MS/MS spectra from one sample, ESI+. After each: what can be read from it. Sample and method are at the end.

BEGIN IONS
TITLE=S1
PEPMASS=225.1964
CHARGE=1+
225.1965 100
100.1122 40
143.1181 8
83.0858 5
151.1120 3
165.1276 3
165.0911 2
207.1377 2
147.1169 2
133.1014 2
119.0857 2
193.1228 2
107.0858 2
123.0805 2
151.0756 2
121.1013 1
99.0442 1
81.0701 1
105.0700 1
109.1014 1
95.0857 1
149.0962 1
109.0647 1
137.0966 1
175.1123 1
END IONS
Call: Likely Dicyclohexylurea, O=C(NC1CCCCC1)NC1CCCCC1 (C13H24N2O, [M+H]+). Class: Organic carbonic acids and derivatives. Confidence 0.71. RT = 512 s.
Peak formulas, by exact mass: m/z 225.1965 precursor; m/z 165.1276 C11H17O+ (C2H8N2 lost); m/z 151.1120 C10H15O+ (C3H10N2 lost); m/z 147.1169 C11H15+ (C2H10N2O lost); m/z 143.1181 C7H15N2O+ from *NC(=O)NC1CCCCC1; m/z 133.1014 C10H13+ (C3H12N2O lost); m/z 119.0857 C9H11+ (C4H14N2O lost); m/z 107.0858 C8H11+ (C5H14N2O lost); m/z 100.1122 C6H14N+ from *NC1CCCCC1; m/z 83.0858 C6H11+ from *C1CCCCC1
Possible structures for C13H24N2O [M+H]+ (probability): Dicyclohexylurea, O=C(NC1CCCCC1)NC1CCCCC1, p=71%; none of these, p=29%

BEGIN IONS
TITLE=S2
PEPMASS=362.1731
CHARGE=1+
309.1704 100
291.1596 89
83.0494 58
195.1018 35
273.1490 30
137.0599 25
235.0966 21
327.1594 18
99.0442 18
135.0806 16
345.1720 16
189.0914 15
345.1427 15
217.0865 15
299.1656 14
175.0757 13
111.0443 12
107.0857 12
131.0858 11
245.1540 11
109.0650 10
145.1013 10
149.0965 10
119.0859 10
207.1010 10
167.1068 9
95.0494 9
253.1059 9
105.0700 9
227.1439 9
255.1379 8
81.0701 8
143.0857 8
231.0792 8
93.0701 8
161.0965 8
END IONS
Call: Candidate ion formulas, none certain: C16H29NO6P+ (92% of fragment height). If C16H29NO6P+: main product ions: 231.0792 C10H16O4P+, 217.0865 C13H13O3+, 207.1010 C12H15O3+, 195.1018 C11H15O3+, 189.0914 C12H13O2+, 175.0757 C11H11O2+, 167.1068 C10H15O2+, 161.0965 C11H13O+, 149.0965 C10H13O+, 143.0857 C11H11+, 137.0599 C8H9O2+, 135.0806 C9H11O+, 131.0858 C10H11+, 119.0859 C9H11+, 111.0443 C6H7O2+, 109.0650 C7H9O+, 107.0857 C8H11+, 105.0700 C8H9+, 99.0442 C5H7O2+, 95.0494 C6H7O+, 93.0701 C7H9+, 83.0494 C5H7O+, 81.0701 C6H9+. RT = 500 s

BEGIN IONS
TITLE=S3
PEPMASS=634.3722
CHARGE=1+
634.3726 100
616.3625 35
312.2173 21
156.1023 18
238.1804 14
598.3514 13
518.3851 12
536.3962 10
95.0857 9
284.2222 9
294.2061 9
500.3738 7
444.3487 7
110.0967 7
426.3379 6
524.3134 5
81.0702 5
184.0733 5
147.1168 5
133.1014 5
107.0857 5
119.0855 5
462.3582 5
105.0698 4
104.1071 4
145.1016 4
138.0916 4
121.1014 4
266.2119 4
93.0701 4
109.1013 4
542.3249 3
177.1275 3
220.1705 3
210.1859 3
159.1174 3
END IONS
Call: Precursor loses H2O to 616.3625, 2 H2O to 598.3514. Candidate ion formulas, none certain: C36H53NNaO7+ (95% of fragment height); C33H57KNO8+ (100% of fragment height). Top candidate: [M+Na]+ of C36H53NO7. If C36H53NNaO7+: fragment formulas: 616.3625 C36H51NNaO6+, 542.3249 C33H45NNaO4+, 500.3738 C31H50NO4+, 462.3582 C28H48NO4+, 444.3487 C28H46NO3+, 426.3379 C28H44NO2+, 312.2173 C17H30NO4+, 294.2061 C17H28NO3+, 284.2222 C16H30NO3+, 266.2119 C16H28NO2+, 238.1804 C14H24NO2+, 220.1705 C14H22NO+, 210.1859 C13H24NO+, 184.0733 C10H11NNaO+, 177.1275 C12H17O+, 159.1174 C12H15+, 156.1023 C8H14NO2+, 147.1168 C11H15+, 138.0916 C8H12NO+, 133.1014 C10H13+, 121.1014 C9H13+, 119.0855 C9H11+, 110.0967 C7H12N+, 109.1013 C8H13+, 107.0857 C8H11+, 105.0698 C8H9+, 104.1071 C5H14NO+, 95.0857 C7H11+, 93.0701 C7H9+, 81.0702 C6H9+. RT = 496 s

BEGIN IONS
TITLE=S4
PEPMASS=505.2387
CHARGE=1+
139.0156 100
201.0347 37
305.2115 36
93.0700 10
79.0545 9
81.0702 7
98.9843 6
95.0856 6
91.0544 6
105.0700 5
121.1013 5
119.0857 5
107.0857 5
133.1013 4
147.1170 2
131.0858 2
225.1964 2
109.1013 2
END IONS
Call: By mass alone: 105.0700 C8H9+, 95.0856 C7H11+, 93.0700 C7H9+, 91.0544 C7H7+, 81.0702 C6H9+, 79.0545 C6H7+. RT = 504 s

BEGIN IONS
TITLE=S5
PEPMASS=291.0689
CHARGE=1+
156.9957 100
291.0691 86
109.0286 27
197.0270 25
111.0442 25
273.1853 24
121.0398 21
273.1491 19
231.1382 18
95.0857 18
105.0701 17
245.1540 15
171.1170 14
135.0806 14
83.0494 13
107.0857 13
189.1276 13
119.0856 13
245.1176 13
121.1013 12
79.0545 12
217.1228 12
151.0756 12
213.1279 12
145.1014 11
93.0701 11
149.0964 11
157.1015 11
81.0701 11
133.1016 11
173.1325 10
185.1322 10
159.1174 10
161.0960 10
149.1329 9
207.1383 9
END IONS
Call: [M+H]+ of C15H14O4S; probably 4-((4-(Allyloxy)phenyl)sulfonyl)phenol, C=CCOc1ccc(S(=O)(=O)c2ccc(O)cc2)cc1 or a near isomer. Confidence 0.77. RT = 510 s.
Peak formulas, by exact mass: m/z 291.0691 precursor; m/z 197.0270 C9H9O3S+ (C6H6O lost); m/z 171.1170 C13H15+ (C2O4S lost); m/z 161.0960 C11H13O+ (C4H2O3S lost); m/z 159.1174 C12H15+ (C3O4S lost); m/z 157.1015 C12H13+ (C3H2O4S lost); m/z 156.9957 C6H5O3S+ (C9H10O lost); m/z 151.0756 C9H11O2+ (C6H4O2S lost); m/z 135.0806 C9H11O+ (C6H4O3S lost); m/z 119.0856 C9H11+ (C6H4O4S lost); m/z 111.0442 C6H7O2+ (C9H8O2S lost); m/z 109.0286 C6H5O2+ (C9H10O2S lost); m/z 107.0857 C8H11+ (C7H4O4S lost); m/z 105.0701 C8H9+ (C7H6O4S lost); m/z 95.0857 C7H11+ (C8H4O4S lost); m/z 93.0701 C7H9+ (C8H6O4S lost); m/z 83.0494 C5H7O+; m/z 81.0701 C6H9+; m/z 79.0545 C6H7+
Possible structures for C15H14O4S [M+H]+ (probability): 4-((4-(Allyloxy)phenyl)sulfonyl)phenol, C=CCOc1ccc(S(=O)(=O)c2ccc(O)cc2)cc1, p=28%; 4-(4-hydroxyphenyl)sulfonyl-2-prop-2-enylphenol, C=CCc1cc(S(=O)(=O)c2ccc(O)cc2)ccc1O, p=4%; 4-(4-prop-1-en-2-yloxyphenyl)sulfonylphenol, C=C(C)Oc1ccc(S(=O)(=O)c2ccc(O)cc2)cc1, p=3%; none of these, p=65%

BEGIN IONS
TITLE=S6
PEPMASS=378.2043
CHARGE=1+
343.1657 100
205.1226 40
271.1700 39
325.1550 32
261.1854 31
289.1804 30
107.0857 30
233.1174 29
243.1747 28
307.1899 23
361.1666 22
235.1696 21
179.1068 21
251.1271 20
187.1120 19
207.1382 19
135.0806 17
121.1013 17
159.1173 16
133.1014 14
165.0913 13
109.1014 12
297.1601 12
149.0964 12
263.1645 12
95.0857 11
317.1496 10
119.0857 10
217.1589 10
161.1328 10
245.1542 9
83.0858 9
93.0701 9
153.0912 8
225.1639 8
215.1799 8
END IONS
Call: Ion formula probably C18H33ClNO5+. Confidence 0.76. RT = 500 s.
Peak formulas, by exact mass: m/z 263.1645 C16H23O3+ (C2H10ClNO2 lost); m/z 261.1854 C17H25O2+ (CH8ClNO3 lost); m/z 245.1542 C16H21O2+ (C2H12ClNO3 lost); m/z 243.1747 C17H23O+ (CH10ClNO4 lost); m/z 235.1696 C15H23O2+ (C3H10ClNO3 lost); m/z 225.1639 C17H21+ (CH12ClNO5 lost); m/z 217.1589 C15H21O+ (C3H12ClNO4 lost); m/z 215.1799 C16H23+ (C2H10ClNO5 lost); m/z 207.1382 C13H19O2+ (C5H14ClNO3 lost); m/z 205.1226 C13H17O2+ (C5H16ClNO3 lost); m/z 187.1120 C13H15O+ (C5H18ClNO4 lost); m/z 179.1068 C11H15O2+ (C7H18ClNO3 lost); m/z 165.0913 C10H13O2+; m/z 161.1328 C12H17+; m/z 159.1173 C12H15+; m/z 153.0912 C9H13O2+; m/z 149.0964 C10H13O+; m/z 135.0806 C9H11O+; m/z 133.1014 C10H13+; m/z 121.1013 C9H13+; m/z 119.0857 C9H11+; m/z 109.1014 C8H13+; m/z 107.0857 C8H11+; m/z 95.0857 C7H11+; m/z 93.0701 C7H9+; m/z 83.0858 C6H11+

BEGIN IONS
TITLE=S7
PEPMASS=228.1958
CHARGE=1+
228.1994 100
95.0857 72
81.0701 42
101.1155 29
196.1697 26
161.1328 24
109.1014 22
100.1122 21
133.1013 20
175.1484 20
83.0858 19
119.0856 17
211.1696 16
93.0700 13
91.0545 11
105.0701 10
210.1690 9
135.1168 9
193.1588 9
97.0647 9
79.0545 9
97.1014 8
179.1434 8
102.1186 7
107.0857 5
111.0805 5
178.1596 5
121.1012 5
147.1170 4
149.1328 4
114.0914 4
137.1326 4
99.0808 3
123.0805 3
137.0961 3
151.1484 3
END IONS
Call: Precursor loses NH3 to 211.1696, CH4O to 196.1697, H2O + NH3 to 193.1588. By mass alone: 137.1326 C10H17+, 114.0914 C6H12NO+, 111.0805 C7H11O+, 109.1014 C8H13+, 100.1122 C6H14N+, 97.1014 C7H13+, 97.0647 C6H9O+, 95.0857 C7H11+, 83.0858 C6H11+, 81.0701 C6H9+. RT = 505 s

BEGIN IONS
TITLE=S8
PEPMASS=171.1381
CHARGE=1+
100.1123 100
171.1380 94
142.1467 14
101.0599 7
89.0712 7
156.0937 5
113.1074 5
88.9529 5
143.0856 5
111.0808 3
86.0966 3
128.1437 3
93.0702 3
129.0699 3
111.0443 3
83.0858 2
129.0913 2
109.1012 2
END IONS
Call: C10H19O2+; most likely C10H18O2 as [M+H]+. No structure assigned. Much of the strong signal is not assigned to this ion. RT = 511 s

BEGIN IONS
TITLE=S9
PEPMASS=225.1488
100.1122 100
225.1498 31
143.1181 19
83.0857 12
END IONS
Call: Composition C13H21O3+; not identified further. This scan alone may not settle the call. RT = 508 s

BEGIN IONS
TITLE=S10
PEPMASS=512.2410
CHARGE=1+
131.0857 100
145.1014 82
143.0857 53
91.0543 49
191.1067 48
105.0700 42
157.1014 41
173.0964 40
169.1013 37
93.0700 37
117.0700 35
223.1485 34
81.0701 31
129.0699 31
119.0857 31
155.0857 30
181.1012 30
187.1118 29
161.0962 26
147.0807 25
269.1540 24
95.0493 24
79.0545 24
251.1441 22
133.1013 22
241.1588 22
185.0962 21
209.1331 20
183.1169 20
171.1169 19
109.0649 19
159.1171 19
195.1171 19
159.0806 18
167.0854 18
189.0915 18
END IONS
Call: Candidate ion formulas, none certain: C25H39NO8P+ (100% of fragment height). Top candidate: [M+H]+ of C25H38NO8P. If C25H39NO8P+: peaks explained: 269.1540 C18H21O2+, 251.1441 C18H19O+, 241.1588 C17H21O+, 223.1485 C17H19+, 209.1331 C16H17+, 195.1171 C15H15+, 191.1067 C12H15O2+, 189.0915 C12H13O2+, 187.1118 C13H15O+, 185.0962 C13H13O+, 183.1169 C14H15+, 181.1012 C14H13+, 173.0964 C12H13O+, 171.1169 C13H15+, 169.1013 C13H13+, 167.0854 C13H11+, 161.0962 C11H13O+, 159.1171 C12H15+, 159.0806 C11H11O+, 157.1014 C12H13+, 155.0857 C12H11+, 147.0807 C10H11O+, 143.0857 C11H11+, 133.1013 C10H13+, 131.0857 C10H11+, 129.0699 C10H9+, 119.0857 C9H11+, 117.0700 C9H9+, 109.0649 C7H9O+, 105.0700 C8H9+, 95.0493 C6H7O+, 93.0700 C7H9+, 91.0543 C7H7+, 81.0701 C6H9+, 79.0545 C6H7+. RT = 506 s

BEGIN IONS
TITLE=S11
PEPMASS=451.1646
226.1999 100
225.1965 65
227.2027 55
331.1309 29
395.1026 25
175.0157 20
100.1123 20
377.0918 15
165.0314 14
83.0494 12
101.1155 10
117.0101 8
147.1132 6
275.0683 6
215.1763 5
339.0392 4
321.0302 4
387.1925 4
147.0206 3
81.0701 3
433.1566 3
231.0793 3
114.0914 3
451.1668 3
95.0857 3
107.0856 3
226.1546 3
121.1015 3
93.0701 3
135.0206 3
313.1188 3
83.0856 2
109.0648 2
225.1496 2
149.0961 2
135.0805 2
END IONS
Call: Precursor loses C4H8 to 395.1026. By mass alone: 147.1132 C6H15N2O2+, 100.1123 C6H14N+, 83.0494 C5H7O+. RT = 504 s

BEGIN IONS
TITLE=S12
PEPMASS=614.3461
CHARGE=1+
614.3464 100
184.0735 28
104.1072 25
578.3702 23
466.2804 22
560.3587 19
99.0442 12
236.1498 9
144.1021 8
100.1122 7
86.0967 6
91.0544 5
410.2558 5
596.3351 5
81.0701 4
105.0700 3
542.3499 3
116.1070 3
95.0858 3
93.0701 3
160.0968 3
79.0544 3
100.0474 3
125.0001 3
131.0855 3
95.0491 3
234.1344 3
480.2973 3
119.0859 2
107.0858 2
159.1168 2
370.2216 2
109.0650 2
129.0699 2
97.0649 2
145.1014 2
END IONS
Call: Precursor loses H2O to 596.3351, HCl to 578.3702. By mass alone: 160.0968 C7H14NO3+, 159.1168 C12H15+, 144.1021 C7H14NO2+, 131.0855 C10H11+, 129.0699 C10H9+, 119.0859 C9H11+, 116.1070 C6H14NO+, 109.0650 C7H9O+, 107.0858 C8H11+, 105.0700 C8H9+, 104.1072 C5H14NO+, 100.1122 C6H14N+, 99.0442 C5H7O2+, 97.0649 C6H9O+, 95.0858 C7H11+, 95.0491 C6H7O+, 93.0701 C7H9+, 91.0544 C7H7+, 86.0967 C5H12N+, 81.0701 C6H9+, 79.0544 C6H7+. RT = 502 s

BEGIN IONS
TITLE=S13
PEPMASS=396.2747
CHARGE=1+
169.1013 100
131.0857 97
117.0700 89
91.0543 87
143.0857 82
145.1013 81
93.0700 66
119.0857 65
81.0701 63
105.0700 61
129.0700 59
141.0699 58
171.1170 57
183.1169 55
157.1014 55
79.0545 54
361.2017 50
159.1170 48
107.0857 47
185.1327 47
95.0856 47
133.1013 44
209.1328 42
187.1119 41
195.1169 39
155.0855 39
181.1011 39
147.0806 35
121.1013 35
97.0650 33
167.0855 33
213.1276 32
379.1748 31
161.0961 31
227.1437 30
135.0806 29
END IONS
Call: C22H38NO5+; most likely C22H34O5 as [M+NH4]+. No structure assigned. Confidence 0.89. RT = 496 s.
Peak formulas, by exact mass: m/z 213.1276 C15H17O+ (C7H21NO4 lost); m/z 209.1328 C16H17+ (C6H21NO5 lost); m/z 195.1169 C15H15+; m/z 187.1119 C13H15O+; m/z 185.1327 C14H17+; m/z 183.1169 C14H15+; m/z 181.1011 C14H13+; m/z 171.1170 C13H15+; m/z 169.1013 C13H13+; m/z 167.0855 C13H11+; m/z 161.0961 C11H13O+; m/z 159.1170 C12H15+; m/z 157.1014 C12H13+; m/z 155.0855 C12H11+; m/z 147.0806 C10H11O+; m/z 143.0857 C11H11+; m/z 141.0699 C11H9+; m/z 135.0806 C9H11O+; m/z 133.1013 C10H13+; m/z 131.0857 C10H11+; m/z 129.0700 C10H9+; m/z 121.1013 C9H13+; m/z 119.0857 C9H11+; m/z 117.0700 C9H9+; m/z 107.0857 C8H11+; m/z 105.0700 C8H9+; m/z 97.0650 C6H9O+; m/z 95.0856 C7H11+; m/z 93.0700 C7H9+; m/z 91.0543 C7H7+; m/z 81.0701 C6H9+; m/z 79.0545 C6H7+

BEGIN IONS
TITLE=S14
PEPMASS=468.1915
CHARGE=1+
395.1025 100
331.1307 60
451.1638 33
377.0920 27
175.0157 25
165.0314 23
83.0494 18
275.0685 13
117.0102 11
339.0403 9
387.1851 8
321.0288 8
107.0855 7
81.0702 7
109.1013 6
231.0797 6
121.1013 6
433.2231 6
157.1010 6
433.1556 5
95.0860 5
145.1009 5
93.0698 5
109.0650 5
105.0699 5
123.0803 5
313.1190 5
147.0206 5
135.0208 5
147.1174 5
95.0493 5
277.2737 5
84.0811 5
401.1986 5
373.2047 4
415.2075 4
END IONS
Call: By mass alone: 157.1010 C12H13+, 123.0803 C8H11O+, 121.1013 C9H13+, 109.1013 C8H13+, 109.0650 C7H9O+, 107.0855 C8H11+, 105.0699 C8H9+, 95.0860 C7H11+, 93.0698 C7H9+, 83.0494 C5H7O+, 81.0702 C6H9+. RT = 504 s

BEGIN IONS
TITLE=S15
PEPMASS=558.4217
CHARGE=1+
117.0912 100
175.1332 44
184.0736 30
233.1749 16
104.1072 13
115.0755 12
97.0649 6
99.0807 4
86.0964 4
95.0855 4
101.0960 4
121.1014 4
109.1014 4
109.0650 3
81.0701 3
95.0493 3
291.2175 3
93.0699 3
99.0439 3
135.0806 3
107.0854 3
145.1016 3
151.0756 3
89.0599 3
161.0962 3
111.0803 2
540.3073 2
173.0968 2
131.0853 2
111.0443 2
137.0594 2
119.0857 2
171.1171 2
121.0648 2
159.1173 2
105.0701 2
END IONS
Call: [M+NH4]+ of C27H56O10; best candidate, uncertain: PPG (9), CC(O)COC(C)COC(C)COC(C)COC(C)COC(C)COC(C)COC(C)COC(C)CO. Confidence 0.62. RT = 497 s.
Peak formulas, by exact mass: m/z 233.1749 C12H25O4+; m/z 184.0736 C9H12O4+•; m/z 175.1332 C9H19O3+; m/z 117.0912 C6H13O2+; m/z 115.0755 C6H11O2+; m/z 99.0807 C6H11O+; m/z 97.0649 C6H9O+
Possible structures for C27H56O10 [M+NH4]+ (probability): PPG (9), CC(O)COC(C)COC(C)COC(C)COC(C)COC(C)COC(C)COC(C)COC(C)CO, p=62%; none of these, p=38%

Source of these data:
Source given for the study: Ocean Environmental Samples
Acquired on: Q Exactive
Study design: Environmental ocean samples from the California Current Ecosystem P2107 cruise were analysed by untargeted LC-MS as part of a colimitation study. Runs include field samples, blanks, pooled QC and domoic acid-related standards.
Method: Q Exactive
Dataset: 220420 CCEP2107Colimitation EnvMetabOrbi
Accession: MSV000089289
